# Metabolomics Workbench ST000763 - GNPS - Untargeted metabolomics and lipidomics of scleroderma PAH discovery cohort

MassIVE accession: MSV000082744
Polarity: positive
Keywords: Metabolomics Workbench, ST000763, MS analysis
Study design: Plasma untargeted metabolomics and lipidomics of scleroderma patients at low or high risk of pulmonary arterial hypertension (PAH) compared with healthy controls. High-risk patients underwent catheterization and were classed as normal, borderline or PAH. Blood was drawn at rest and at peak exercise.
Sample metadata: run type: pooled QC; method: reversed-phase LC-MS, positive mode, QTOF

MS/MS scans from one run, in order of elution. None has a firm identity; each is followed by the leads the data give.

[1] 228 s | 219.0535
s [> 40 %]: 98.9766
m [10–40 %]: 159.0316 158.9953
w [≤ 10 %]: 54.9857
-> Likely metal adduct ion.

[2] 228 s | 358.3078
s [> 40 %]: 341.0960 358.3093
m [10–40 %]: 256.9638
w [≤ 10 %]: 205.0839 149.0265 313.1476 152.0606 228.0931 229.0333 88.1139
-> Composition C22H41NNaO+; not identified further. Another ion of the same compound would help confirm this. Some main peaks are unassigned, so the spectrum may be mixed.

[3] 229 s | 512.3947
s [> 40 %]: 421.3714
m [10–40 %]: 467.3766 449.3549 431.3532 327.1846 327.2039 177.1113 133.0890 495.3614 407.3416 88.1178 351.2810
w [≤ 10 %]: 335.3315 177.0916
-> C29H54NO6+; most likely C29H50O6 as [M+NH4]+. No structure assigned. A better scan would help confirm this.
Fragment ions: 177.0916 C11H13O2+; 327.2039 C17H29NO5+•; 335.3315 C23H43O+; 407.3416 C25H45NO3+•; 421.3714 C27H49O3+ loss of C2H5NO3; 431.3532 C28H47O3+ loss of CH7NO3; 467.3766 C28H51O5+ loss of CH3NO

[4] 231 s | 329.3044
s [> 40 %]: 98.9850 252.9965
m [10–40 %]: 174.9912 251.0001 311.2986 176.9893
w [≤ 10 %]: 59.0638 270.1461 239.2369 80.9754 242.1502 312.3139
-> C20H41O3+; most likely C20H40O3 as [M+H]+. No structure assigned. Some main peaks are unassigned, so the spectrum may be mixed.

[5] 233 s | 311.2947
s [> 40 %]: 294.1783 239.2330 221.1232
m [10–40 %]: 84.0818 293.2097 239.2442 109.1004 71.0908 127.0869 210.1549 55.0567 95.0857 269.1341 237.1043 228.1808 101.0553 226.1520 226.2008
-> By mass alone: 95.0857 C7H11+, 84.0818 C5H10N+. Possible markers: 84.0818 (lysine or pipecolate immonium).

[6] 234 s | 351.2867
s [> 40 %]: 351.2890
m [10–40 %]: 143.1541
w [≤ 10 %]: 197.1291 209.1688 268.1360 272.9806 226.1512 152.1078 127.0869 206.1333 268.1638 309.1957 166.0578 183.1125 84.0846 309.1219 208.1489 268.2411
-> Ion formula probably C20H40NaO3+. Another ion of the same compound would help confirm this.

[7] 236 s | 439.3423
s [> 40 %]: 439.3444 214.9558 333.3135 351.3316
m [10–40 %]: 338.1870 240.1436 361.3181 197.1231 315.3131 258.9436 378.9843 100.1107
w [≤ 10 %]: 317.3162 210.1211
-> Ion formula probably C26H47O5+. A better scan would help confirm this.

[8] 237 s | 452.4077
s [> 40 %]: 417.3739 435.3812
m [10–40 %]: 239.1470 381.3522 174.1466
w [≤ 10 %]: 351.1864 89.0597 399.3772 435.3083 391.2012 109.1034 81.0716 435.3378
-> Losses from the precursor: NH3 to 435.3812. By mass alone: 89.0597 C4H9O2+.

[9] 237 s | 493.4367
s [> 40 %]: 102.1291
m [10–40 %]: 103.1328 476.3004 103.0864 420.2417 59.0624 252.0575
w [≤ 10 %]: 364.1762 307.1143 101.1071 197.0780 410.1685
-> Ion formula probably C30H57N2O3+. Another ion of the same compound would help confirm this.

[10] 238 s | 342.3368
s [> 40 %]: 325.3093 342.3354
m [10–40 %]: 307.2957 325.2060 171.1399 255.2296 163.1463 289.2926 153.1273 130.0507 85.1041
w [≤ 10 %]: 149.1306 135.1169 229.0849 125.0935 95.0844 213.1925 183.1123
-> Ion formula probably C21H44NO2+.

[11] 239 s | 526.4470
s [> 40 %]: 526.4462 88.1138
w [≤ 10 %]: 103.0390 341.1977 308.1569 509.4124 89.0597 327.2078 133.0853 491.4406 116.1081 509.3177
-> By mass alone: 116.1081 C6H14NO+, 103.0390 C4H7O3+, 89.0597 C4H9O2+.

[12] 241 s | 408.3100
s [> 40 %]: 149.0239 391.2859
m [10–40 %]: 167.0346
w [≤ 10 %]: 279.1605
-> C24H42NO4+; most likely C24H38O4 as [M+NH4]+. No structure assigned. Class: Benzene and substituted derivatives.
Possible structures for C24H38O4 [M+NH4]+ (probability): Bis(2-ethylhexyl) terephthalate, CCCCC(CC)COC(=O)c1ccc(C(=O)OCC(CC)CCCC)cc1: 30%; bis(2-ethylhexyl) benzene-1,3-dicarboxylate, CCCCC(CC)COC(=O)c1cccc(C(=O)OCC(CC)CCCC)c1: 9%; dioctyl benzene-1,4-dicarboxylate, CCCCCCCCOC(=O)c1ccc(C(=O)OCCCCCCCC)cc1: 6%; bis(6-methylheptyl) benzene-1,3-dicarboxylate, CC(C)CCCCCOC(=O)c1cccc(C(=O)OCCCCCC(C)C)c1: 4%; dioctyl benzene-1,3-dicarboxylate, CCCCCCCCOC(=O)c1cccc(C(=O)OCCCCCCCC)c1: 4%; something else: 47%
Fragment ions: 149.0239 C8H5O3+; 167.0346 C8H7O4+; 279.1605 C16H23O4+; 391.2859 C24H39O4+ loss of NH3

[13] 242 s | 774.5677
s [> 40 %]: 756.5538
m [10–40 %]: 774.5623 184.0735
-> Probably PC 34:2;O, C42H80NO9P, as [M+H]+.
Fragment ions: 184.0735 C5H15NO4P+; 756.5538 C42H79NO8P+ loss of H2O; 774.5623 precursor

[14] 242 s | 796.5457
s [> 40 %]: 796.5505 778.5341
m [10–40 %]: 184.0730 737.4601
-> Ion formula probably C44H79NO9P+. A better scan would help confirm this.

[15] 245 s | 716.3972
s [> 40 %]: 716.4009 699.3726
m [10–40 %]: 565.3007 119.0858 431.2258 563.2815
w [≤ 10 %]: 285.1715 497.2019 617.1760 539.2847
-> Ranked ion formulas (unconfirmed): C34H58N3O13+ (score 0.45, explains 93%). Losses from the precursor: NH3 to 699.3726. By mass alone: 119.0858 C9H11+.

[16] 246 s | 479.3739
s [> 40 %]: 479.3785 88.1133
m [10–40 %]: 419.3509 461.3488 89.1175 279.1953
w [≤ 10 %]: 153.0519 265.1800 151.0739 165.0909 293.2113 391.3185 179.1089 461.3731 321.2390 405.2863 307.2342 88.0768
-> By mass alone: 88.1133 C5H14N+, 88.0768 C4H10NO+.

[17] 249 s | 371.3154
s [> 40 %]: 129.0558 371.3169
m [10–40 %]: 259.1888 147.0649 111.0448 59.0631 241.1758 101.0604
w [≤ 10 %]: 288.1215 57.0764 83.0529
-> Composition C22H43O4+; not identified further. A better scan would help confirm this.
Fragment ions: 101.0604 C5H9O2+; 111.0448 C6H7O2+; 129.0558 C6H9O3+; 147.0649 C6H11O4+; 371.3169 precursor

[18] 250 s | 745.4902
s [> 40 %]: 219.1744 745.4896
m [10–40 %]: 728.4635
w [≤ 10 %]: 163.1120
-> [M+NH4]+ of C44H61N3O6; best candidate, uncertain: CC(C)(C)c1cc(Cn2c(=O)n(Cc3cc(C(C)(C)C)c(O)c(C(C)(C)C)c3)c(=O)n(Cc3cc(C(C)(C)C)c(O)c(C(C)(C)C)c3)c2=O)ccc1O. Class: Benzene and substituted derivatives.
Possible structures for C44H61N3O6 [M+NH4]+ (probability): CC(C)(C)c1cc(Cn2c(=O)n(Cc3cc(C(C)(C)C)c(O)c(C(C)(C)C)c3)c(=O)n(Cc3cc(C(C)(C)C)c(O)c(C(C)(C)C)c3)c2=O)ccc1O: 67%; something else: 33%
Fragment ions: 163.1120 C11H15O+; 219.1744 C15H23O+; 728.4635 C44H62N3O6+ loss of NH3; 745.4896 precursor

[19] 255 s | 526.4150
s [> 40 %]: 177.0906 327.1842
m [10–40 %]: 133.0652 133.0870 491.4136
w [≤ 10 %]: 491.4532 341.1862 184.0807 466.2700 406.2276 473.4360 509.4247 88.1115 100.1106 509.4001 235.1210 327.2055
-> By mass alone: 133.0870 C6H13O3+, 88.1115 C5H14N+. Possible markers: 133.0870 (polyethylene glycol unit).

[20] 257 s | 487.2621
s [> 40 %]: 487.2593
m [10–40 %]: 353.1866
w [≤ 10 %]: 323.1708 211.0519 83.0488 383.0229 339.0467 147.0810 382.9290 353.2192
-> Ranked ion formulas (unconfirmed): C27H39N2O4S+ (score 0.16, explains 74%).

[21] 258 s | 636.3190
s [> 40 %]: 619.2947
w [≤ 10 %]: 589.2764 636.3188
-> Ranked ion formulas (unconfirmed): C36H47ClN3O5+ (score 0.10, explains 84%). Losses from the precursor: NH3 to 619.2947.

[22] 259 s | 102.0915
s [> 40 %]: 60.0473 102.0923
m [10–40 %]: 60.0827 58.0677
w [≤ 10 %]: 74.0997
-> Ion formula probably C5H12NO+.

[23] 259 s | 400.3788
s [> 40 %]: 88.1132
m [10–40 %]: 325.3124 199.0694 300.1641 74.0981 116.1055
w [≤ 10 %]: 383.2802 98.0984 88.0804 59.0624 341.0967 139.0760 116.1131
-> Ranked ion formulas (unconfirmed): C24H50NO3+ (score 0.35, explains 31%). By mass alone: 88.1132 C5H14N+.

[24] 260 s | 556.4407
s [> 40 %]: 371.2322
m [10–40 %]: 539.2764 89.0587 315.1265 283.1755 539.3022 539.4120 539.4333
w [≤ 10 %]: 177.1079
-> C28H62NO9+; most likely C28H58O9 as [M+NH4]+. No structure assigned.

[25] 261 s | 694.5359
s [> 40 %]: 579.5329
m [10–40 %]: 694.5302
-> Composition C37H77NO8P+; not identified further.
